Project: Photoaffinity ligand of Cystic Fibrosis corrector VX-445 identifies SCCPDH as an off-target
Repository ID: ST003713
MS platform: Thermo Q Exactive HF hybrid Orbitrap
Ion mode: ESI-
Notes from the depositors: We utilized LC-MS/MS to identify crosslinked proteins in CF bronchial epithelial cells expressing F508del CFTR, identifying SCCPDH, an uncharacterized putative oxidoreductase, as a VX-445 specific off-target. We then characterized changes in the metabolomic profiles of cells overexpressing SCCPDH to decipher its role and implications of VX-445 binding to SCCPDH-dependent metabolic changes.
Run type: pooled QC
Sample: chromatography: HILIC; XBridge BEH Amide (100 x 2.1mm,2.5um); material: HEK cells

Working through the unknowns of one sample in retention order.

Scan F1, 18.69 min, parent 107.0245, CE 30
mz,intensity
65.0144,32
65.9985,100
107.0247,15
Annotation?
C5H3N2O-; most likely C5H4N2O as [M-H]-. No structure assigned.
Structure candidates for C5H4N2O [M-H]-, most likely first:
- 3-oxopentanedinitrile, N#CCC(=O)CC#N: 0.29
- not listed: 0.71
Annotated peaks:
- 107.0247 C5H3N2O- precursor
- 65.9985 C3NO- (C2H3N lost)
- 65.0144 C3HN2- (C2H2O lost)

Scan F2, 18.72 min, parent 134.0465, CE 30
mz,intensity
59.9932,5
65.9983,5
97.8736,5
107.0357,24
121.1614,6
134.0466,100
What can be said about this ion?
Best ion formula, uncertain: C5H4N5-.
Annotated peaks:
- 134.0466 C5H4N5- precursor
- 107.0357 C4H3N4- (HCN lost)

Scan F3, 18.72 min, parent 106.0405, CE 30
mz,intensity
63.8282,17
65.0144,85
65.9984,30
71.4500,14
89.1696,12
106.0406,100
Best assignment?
C5H4N3-; most likely C5H5N3 as [M-H]-. No structure assigned.
Annotated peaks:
- 106.0406 C5H4N3- precursor
- 65.0144 C3HN2- (C2H3N lost)

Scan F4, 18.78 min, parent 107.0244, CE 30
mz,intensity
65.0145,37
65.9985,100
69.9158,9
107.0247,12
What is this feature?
C5H3N2O-; most likely C5H4N2O as [M-H]-. No structure assigned. A better scan would help confirm this.
Structure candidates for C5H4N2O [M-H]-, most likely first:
- 3-oxopentanedinitrile, N#CCC(=O)CC#N: 0.26
- not listed: 0.74
Annotated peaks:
- 107.0247 C5H3N2O- precursor
- 65.9985 C3NO- (C2H3N lost)
- 65.0145 C3HN2- (C2H2O lost)

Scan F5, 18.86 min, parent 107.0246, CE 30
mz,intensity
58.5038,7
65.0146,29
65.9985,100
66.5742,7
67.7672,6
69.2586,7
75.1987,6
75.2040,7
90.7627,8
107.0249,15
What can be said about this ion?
C5H3N2O-; most likely C5H4N2O as [M-H]-. No structure assigned.
Structure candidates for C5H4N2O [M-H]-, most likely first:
- 3-oxopentanedinitrile, N#CCC(=O)CC#N: 0.29
- not listed: 0.71
Annotated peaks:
- 107.0249 C5H3N2O- precursor
- 65.9985 C3NO- (C2H3N lost)
- 65.0146 C3HN2- (C2H2O lost)

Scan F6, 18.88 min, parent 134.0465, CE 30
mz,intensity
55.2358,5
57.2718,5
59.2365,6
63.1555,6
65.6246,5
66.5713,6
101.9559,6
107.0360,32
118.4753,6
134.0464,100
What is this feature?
Ion formula C5H4N5-; adduct and structure open. A better scan would help confirm this.

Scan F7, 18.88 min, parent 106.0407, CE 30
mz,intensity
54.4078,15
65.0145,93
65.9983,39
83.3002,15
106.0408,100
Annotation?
C5H4N3-; most likely C5H5N3 as [M-H]-. No structure assigned.
Annotated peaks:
- 106.0408 C5H4N3- precursor
- 65.0145 C3HN2- (C2H3N lost)

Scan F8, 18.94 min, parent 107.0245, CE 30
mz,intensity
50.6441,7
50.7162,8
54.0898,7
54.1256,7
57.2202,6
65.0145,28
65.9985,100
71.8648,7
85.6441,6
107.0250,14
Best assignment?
C5H3N2O-; most likely C5H4N2O as [M-H]-. No structure assigned.
Structure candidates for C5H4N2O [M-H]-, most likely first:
- 3-oxopentanedinitrile, N#CCC(=O)CC#N: 0.29
- not listed: 0.71
Annotated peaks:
- 107.0250 C5H3N2O- precursor
- 65.9985 C3NO- (C2H3N lost)
- 65.0145 C3HN2- (C2H2O lost)

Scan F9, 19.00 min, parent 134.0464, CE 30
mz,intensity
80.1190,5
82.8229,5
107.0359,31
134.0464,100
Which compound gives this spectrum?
Ion formula C5H4N5-; adduct and structure open. A better scan would help confirm this.
Annotated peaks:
- 134.0464 C5H4N5- precursor
- 107.0359 C4H3N4- (HCN lost)

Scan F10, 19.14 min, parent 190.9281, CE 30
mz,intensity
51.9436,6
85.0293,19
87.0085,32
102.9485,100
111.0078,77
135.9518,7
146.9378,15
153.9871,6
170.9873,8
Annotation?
Likely inorganic or metal-containing ion.

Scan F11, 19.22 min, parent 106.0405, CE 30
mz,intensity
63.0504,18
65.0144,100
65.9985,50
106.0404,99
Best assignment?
C5H4N3-; most likely C5H5N3 as [M-H]-. No structure assigned. A better scan would help confirm this.
Annotated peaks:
- 106.0404 C5H4N3- precursor
- 65.0144 C3HN2- (C2H3N lost)

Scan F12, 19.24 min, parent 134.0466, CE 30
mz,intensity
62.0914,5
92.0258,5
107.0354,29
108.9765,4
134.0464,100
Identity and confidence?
Best ion formula, uncertain: C5H4N5-.
Annotated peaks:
- 134.0464 C5H4N5- precursor
- 107.0354 C4H3N4- (HCN lost)
- 92.0258 C4H2N3- (CH2N2 lost)

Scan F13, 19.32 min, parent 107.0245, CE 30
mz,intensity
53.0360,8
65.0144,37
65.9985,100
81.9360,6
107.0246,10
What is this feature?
C5H3N2O-; most likely C5H4N2O as [M-H]-. No structure assigned. A better scan would help confirm this.
Structure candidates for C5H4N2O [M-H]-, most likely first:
- 3-oxopentanedinitrile, N#CCC(=O)CC#N: 0.26
- not listed: 0.74
Annotated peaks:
- 107.0246 C5H3N2O- precursor
- 65.9985 C3NO- (C2H3N lost)
- 65.0144 C3HN2- (C2H2O lost)

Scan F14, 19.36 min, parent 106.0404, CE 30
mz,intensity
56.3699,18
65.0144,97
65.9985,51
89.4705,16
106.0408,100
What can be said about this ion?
C5H4N3-; most likely C5H5N3 as [M-H]-. No structure assigned.
Annotated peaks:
- 106.0408 C5H4N3- precursor
- 65.0144 C3HN2- (C2H3N lost)

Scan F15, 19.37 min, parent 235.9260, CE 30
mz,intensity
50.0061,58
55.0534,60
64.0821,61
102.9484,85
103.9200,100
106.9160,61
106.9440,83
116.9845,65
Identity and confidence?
Likely inorganic or metal-containing ion.
